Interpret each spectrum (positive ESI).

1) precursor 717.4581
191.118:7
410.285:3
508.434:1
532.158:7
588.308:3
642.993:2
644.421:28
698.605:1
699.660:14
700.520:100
Ion formula probably C42H61N4O6+. A better scan would help confirm this. Much of the strong signal is not assigned to this ion. Retention 1810 s.

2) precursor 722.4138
184.161:1
213.112:3
298.800:1
532.340:100
533.317:25
637.322:1
705.386:5 C42H54N2NaO6+ (loss of NH3)
Tentatively Antioxidant TH-1790, Cc1cc(C(C)(C)C)c(O)c(C)c1Cn1c(=O)n(Cc2c(C)cc(C(C)(C)C)c(O)c2C)c(=O)n(Cc2c(C)cc(C(C)(C)C)c(O)c2C)c1=O (C42H57N3O6, [M+Na]+). A better scan would help confirm this. Estimated probability 0.53. Retention 1818 s.
Candidates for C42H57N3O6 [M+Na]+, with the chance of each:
  Antioxidant TH-1790, Cc1cc(C(C)(C)C)c(O)c(C)c1Cn1c(=O)n(Cc2c(C)cc(C(C)(C)C)c(O)c2C)c(=O)n(Cc2c(C)cc(C(C)(C)C)c(O)c2C)c1=O, p=0.53
  CCc1cc(Cn2c(=O)n(Cc3cc(CC)c(O)c(C(C)(C)C)c3)c(=O)n(Cc3cc(CC)c(O)c(C(C)(C)C)c3)c2=O)cc(C(C)(C)C)c1O, p=0.03
  CC(C)c1cc(Cn2c(=O)n(Cc3cc(C(C)C)c(O)c(C(C)C)c3)c(=O)n(Cc3cc(C(C)C)c(O)c(C(C)C)c3)c2=O)cc(C(C)C)c1O, p=0.03
  other, p=0.41

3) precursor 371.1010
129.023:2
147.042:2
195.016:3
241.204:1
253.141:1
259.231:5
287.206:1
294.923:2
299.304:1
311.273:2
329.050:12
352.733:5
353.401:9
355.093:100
Reads as siloxane background ion. A better scan would help confirm this. Estimated probability 0.93. Retention 1827 s.

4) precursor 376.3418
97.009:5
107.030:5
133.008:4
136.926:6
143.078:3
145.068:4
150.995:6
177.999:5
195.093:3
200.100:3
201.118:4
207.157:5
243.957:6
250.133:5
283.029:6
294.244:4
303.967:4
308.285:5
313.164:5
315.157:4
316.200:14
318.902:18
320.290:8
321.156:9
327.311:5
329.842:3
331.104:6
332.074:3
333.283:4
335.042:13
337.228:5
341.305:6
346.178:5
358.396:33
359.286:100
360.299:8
Ion formula probably C21H46NO4+. A better scan would help confirm this. Retention 1835 s.

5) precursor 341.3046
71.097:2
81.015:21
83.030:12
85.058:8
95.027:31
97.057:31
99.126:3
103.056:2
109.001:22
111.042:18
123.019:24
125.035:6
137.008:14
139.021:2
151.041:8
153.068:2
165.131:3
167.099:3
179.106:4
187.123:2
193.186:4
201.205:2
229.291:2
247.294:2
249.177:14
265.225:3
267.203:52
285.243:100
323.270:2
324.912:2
Neutral losses: C4H8 to 285.243. Small ions: 123.019 C5H3N2O2+. No formula scored well. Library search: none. Retention 1845 s.

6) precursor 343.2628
95.085:5 C7H11+
96.089:2
97.101:2 C7H13+
98.104:1
109.101:4 C8H13+
110.104:2
121.101:1 C9H13+
123.117:2 C9H15+
124.120:1
133.101:1 C10H13+
135.117:1 C10H15+
145.102:1 C11H13+
147.117:1 C11H15+
159.117:2 C12H15+
161.133:2 C12H17+
163.148:1 C12H19+
173.133:2 C13H17+
175.148:1 C13H19+
187.148:1 C14H19+
201.164:2 C15H21+
215.179:2 C16H23+
221.154:1 C14H21O2+
227.181:1
241.160:1
261.184:1 C17H25O2+ (loss of C6H10)
269.226:3 C20H29+ (loss of C3H6O2)
269.273:1
273.184:1 C18H25O2+ (loss of C5H10)
283.205:1 C20H27O+ (loss of C3H8O)
283.242:1 C21H31+ (loss of C2H4O2)
286.283:2
287.202:1
287.285:4
293.225:3 C22H29+ (loss of CH6O2)
311.237:7 C22H31O+ (loss of CH4O)
343.263:100 C23H35O2+ (precursor)
Tentatively the lipid FA 22:6 methyl ester (C23H34O2, [M+H]+). Estimated probability 0.58. Retention 1851 s.

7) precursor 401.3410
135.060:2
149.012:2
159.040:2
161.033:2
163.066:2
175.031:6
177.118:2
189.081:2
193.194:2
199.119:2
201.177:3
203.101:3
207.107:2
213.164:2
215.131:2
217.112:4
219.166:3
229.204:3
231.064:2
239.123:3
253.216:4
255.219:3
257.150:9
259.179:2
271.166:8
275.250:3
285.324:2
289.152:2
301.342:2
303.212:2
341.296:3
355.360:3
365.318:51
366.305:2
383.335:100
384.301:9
Likely formula C27H44O2 ([M+H]+, ion C27H45O2+). Retention 1873 s.

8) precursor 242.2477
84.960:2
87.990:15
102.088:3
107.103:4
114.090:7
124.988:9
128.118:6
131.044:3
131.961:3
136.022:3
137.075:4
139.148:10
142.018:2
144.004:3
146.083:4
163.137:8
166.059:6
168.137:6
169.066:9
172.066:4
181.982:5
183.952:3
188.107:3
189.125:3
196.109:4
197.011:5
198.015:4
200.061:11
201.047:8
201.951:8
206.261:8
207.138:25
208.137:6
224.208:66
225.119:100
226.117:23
Ion formula probably C15H32NO+. A better scan would help confirm this. Retention 1874 s.

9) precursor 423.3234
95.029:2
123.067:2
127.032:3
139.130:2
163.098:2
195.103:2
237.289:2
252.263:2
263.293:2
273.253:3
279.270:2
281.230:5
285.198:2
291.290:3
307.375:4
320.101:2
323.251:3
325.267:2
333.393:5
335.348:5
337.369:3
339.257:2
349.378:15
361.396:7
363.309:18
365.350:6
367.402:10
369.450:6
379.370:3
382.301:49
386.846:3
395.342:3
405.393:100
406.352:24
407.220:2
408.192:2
Ion formula C27H44NaO2+; adduct and structure open. Another ion of the same compound would help confirm this. Retention 1881 s.

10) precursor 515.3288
291.078:1
347.141:17 C19H24O4P+
403.203:100 C23H32O4P+
441.255:1
459.266:41 C27H40O4P+ (loss of C4H8)
515.328:5 C31H48O4P+ (precursor)
Likely formula C31H47O4P ([M+H]+, ion C31H48O4P+). Estimated probability 0.85. Retention 1881 s.

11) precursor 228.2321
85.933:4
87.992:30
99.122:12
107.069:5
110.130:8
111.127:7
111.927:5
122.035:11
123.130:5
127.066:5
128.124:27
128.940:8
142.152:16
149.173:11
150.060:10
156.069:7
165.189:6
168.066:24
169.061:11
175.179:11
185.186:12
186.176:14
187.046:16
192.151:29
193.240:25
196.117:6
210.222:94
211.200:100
Ion formula probably C14H30NO+. Retention 1897 s.

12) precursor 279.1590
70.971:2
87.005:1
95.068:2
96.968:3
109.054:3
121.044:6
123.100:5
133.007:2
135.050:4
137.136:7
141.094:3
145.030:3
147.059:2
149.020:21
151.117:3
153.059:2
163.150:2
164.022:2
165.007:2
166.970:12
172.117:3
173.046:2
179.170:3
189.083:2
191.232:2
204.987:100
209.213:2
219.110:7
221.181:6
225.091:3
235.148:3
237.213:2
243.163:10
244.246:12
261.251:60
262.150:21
Ion formula C16H23O4+; adduct and structure open. A better scan would help confirm this. Much of the strong signal is not assigned to this ion. Retention 1901 s.

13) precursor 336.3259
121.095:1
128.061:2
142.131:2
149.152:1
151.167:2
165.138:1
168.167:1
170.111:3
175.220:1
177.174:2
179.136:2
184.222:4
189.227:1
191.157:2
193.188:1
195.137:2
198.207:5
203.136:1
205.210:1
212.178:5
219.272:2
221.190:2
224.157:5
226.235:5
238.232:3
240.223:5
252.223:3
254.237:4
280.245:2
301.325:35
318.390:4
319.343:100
Ion formula C22H42NO+; adduct and structure open. A better scan would help confirm this. Much of the strong signal is not assigned to this ion. Retention 1906 s.

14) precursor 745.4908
183.972:10
203.076:6
219.162:100 C14H21NO+•
220.117:1
321.134:1
398.380:2
399.442:4
401.214:1
438.966:2
491.406:2
502.516:1
503.702:4
504.398:2
521.327:1
544.669:1
583.438:3
603.628:4
604.734:3
612.031:2
615.560:1
625.294:2
647.581:5
659.458:4
660.388:6
661.424:2
672.522:9
685.420:2
689.521:5
699.138:2
702.251:1
712.334:2
714.301:1
727.015:6
727.829:4
728.626:32
745.501:11
Likely formula C44H61N3O6 ([M+NH4]+, ion C44H65N4O6+). Another ion of the same compound would help confirm this. Estimated probability 0.74. Retention 1916 s.

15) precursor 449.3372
123.115:5
124.912:4
139.127:5
147.002:4
169.046:4
177.075:4
179.055:3
186.000:4
201.149:4
241.251:5
249.264:8
255.173:4
289.149:3
291.130:4
322.326:4
323.355:5
333.301:4 C19H41O4+
336.113:4
343.293:4
347.417:5
349.190:4
354.228:5
363.367:5
375.253:13 C23H35O4+ (loss of C3H10N2)
387.033:5
389.177:28
391.217:34
392.147:8
393.218:6
413.483:9
417.501:4
421.440:9
422.261:7
431.303:100 C26H41NO4+•
432.317:26
433.147:4
Ion formula probably C26H45N2O4+. Estimated probability 0.82. Retention 1918 s.

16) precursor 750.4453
184.045:4
185.160:5
314.175:39 C19H24NO3+
315.231:4
318.217:2
364.290:4
370.183:9
390.342:2
396.458:2
412.424:2
435.410:3
493.571:3
496.438:2
532.343:100 C34H46NO4+
533.379:8 C39H49O+
588.303:5 C32H43N3NaO6+
589.538:3
618.623:2
626.686:2
628.054:2
633.607:2
645.742:2
652.854:2
665.183:6
668.177:3
674.560:2
676.642:2
678.359:2
685.428:2
692.960:2
694.399:2
706.051:4
707.912:2
732.686:8
733.376:2
741.102:2
Likely formula C44H61N3O6 ([M+Na]+, ion C44H61N3NaO6+). A better scan would help confirm this. Estimated probability 0.80. Retention 1919 s.
Candidates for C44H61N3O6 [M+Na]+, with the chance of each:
  CC(C)(C)c1cc(Cn2c(=O)n(Cc3cc(C(C)(C)C)c(O)c(C(C)(C)C)c3)c(=O)n(Cc3cc(C(C)(C)C)c(O)c(C(C)(C)C)c3)c2=O)ccc1O, p=0.17
  other, p=0.83

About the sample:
Organism: Homo sapiens
Instrument: LTQ Orbitrap Velos
Method: lipidomics, positive mode
Time: 3 hours
Material: Calu-3 2B4 cells
Treatment: mock infection
Title: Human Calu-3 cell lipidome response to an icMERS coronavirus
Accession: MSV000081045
